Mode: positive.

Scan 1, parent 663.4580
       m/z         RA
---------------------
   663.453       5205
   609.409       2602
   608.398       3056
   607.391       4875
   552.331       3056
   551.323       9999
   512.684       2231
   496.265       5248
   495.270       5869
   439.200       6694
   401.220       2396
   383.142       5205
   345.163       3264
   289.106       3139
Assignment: Tentatively Tris(2,4-di-tert-butylphenyl)phosphate, CC(C)(C)c1ccc(OP(=O)(Oc2ccc(C(C)(C)C)cc2C(C)(C)C)Oc2ccc(C(C)(C)C)cc2C(C)(C)C)c(C(C)(C)C)c1 or a related isomer (C42H63O4P, [M+H]+). Retention 7.5 min.
Candidates for C42H63O4P [M+H]+, with the chance of each: Tris(2,4-di-tert-butylphenyl)phosphate, CC(C)(C)c1ccc(OP(=O)(Oc2ccc(C(C)(C)C)cc2C(C)(C)C)Oc2ccc(C(C)(C)C)cc2C(C)(C)C)c(C(C)(C)C)c1, p=49%; tris(2,6-ditert-butylphenyl) phosphate, CC(C)(C)c1cccc(C(C)(C)C)c1OP(=O)(Oc1c(C(C)(C)C)cccc1C(C)(C)C)Oc1c(C(C)(C)C)cccc1C(C)(C)C, p=6%; not listed, p=45%
Peak assignments: 663.453: C42H64O4P+ precursor; 609.409: C38H58O4P+; 607.391: C38H56O4P+; 551.323: C34H48O4P+; 495.270: C30H40O4P+; 439.200: C26H32O4P+; 401.220: C24H34O3P+; 383.142: C22H24O4P+

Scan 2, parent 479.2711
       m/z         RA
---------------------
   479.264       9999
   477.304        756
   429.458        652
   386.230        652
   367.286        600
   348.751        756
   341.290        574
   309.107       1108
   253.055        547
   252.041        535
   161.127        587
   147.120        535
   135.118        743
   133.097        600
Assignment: Tentative composition C28H41NaO3P+. This ion alone may not settle the call. Retention 7.6 min.

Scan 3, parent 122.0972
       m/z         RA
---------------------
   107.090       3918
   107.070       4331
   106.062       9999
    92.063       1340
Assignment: Tentative composition C8H12N+. A better scan would help confirm this. Some main peaks are unassigned, so the spectrum may be mixed. Retention 7.2 min.

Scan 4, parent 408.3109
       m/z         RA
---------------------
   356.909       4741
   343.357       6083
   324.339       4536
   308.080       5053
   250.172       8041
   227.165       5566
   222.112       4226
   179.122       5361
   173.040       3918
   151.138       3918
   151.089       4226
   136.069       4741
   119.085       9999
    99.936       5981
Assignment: Tentative composition C24H42NO4+. Some main peaks are unassigned, so the spectrum may be mixed. Retention 7.3 min.

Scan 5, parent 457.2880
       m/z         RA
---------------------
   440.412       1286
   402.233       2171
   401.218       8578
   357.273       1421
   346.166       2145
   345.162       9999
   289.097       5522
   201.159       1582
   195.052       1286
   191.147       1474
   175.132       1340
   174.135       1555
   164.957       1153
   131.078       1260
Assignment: Tentative composition C28H42O3P+. This ion alone may not settle the call. Some main peaks are unassigned, so the spectrum may be mixed. Retention 7.6 min.

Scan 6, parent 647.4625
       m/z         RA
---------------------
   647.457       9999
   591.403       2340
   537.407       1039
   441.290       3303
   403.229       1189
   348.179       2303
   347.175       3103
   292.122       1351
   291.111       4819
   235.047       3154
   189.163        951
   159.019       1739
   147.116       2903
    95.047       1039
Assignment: Ion formula C42H64O3P+; adduct and structure open. A better scan would help confirm this. Retention 7.5 min.

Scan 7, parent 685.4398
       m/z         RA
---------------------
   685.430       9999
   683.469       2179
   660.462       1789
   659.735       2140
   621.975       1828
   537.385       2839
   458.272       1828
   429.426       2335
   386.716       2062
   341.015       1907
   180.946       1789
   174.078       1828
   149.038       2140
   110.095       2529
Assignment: Tentative composition C42H63NaO4P+. This ion alone may not settle the call. Retention 7.4 min.

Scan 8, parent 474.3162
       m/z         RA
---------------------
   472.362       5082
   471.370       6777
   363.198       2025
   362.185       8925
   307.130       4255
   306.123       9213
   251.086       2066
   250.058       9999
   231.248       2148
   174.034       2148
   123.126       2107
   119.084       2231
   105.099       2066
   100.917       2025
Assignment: Tentative composition C28H45NO3P+. A better scan would help confirm this. Some main peaks are unassigned, so the spectrum may be mixed. Retention 7.4 min.

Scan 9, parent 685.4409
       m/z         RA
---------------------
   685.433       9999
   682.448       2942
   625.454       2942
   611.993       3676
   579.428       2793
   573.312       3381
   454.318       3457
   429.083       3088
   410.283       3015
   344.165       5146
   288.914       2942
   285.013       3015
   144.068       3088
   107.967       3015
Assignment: Tentative composition C42H63NaO4P+. This ion alone may not settle the call. Retention 7.1 min.

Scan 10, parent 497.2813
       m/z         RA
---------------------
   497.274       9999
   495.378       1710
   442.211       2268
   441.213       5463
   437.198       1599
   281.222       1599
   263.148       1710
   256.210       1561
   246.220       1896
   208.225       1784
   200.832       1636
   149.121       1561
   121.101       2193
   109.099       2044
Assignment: Tentative composition C28H43NaO4P+. This ion alone may not settle the call. Retention 7.6 min.

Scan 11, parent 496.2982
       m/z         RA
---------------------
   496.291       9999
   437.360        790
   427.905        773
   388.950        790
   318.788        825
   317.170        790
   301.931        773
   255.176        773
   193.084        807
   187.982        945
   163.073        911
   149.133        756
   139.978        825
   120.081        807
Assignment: Tentative composition C28H44NNaO3P+. This ion alone may not settle the call. Retention 7.4 min.

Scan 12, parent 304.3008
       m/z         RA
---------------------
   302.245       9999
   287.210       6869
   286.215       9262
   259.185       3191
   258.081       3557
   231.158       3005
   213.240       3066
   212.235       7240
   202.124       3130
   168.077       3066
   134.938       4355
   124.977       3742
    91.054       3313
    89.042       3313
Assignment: Tentative composition C21H38N+. A better scan would help confirm this. Some main peaks are unassigned, so the spectrum may be mixed. Retention 7.5 min.

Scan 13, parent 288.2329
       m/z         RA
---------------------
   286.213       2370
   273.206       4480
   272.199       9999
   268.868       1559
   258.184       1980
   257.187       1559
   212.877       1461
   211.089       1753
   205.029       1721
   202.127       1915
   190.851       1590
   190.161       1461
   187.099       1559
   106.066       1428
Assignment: Tentative composition C19H30NO+. Some main peaks are unassigned, so the spectrum may be mixed. Retention 7.3 min.

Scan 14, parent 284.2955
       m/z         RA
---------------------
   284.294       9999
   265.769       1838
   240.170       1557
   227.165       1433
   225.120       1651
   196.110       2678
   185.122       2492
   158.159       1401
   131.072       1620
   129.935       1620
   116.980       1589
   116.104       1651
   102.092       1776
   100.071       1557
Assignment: Tentative composition C18H38NO+. A better scan would help confirm this. Some main peaks are unassigned, so the spectrum may be mixed. Retention 7.6 min.

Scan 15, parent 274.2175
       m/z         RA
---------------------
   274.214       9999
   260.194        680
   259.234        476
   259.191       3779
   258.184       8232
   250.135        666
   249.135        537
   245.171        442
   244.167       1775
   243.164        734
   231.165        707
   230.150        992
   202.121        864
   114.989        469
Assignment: C18H28NO+; most likely C18H27NO as [M+H]+. No structure assigned. Retention 7.1 min.
Candidates for C18H27NO [M+H]+, with the chance of each: 5,7-ditert-butyl-2-propan-2-yl-1,3-benzoxazole, CC(C)c1nc2cc(C(C)(C)C)cc(C(C)(C)C)c2o1, p=28%; CC(C)(C)c1cc(C2=NCCC2)cc(C(C)(C)C)c1O (in silico), p=13%; 4,7-ditert-butyl-5-propan-2-ylfuro[2,3-c]pyridine, CC(C)c1nc(C(C)(C)C)c2occc2c1C(C)(C)C, p=3%; not listed, p=56%
Peak assignments: 274.214: C18H28NO+ precursor; 258.184: C17H24NO+; 244.167: C16H22NO+; 202.121: C13H16NO+

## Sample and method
MS platform: maXis
Sample metadata: extract: methanol; dose: 10 µM; run type: standard
Dataset: NIH Pharmacologically Active Library
Repository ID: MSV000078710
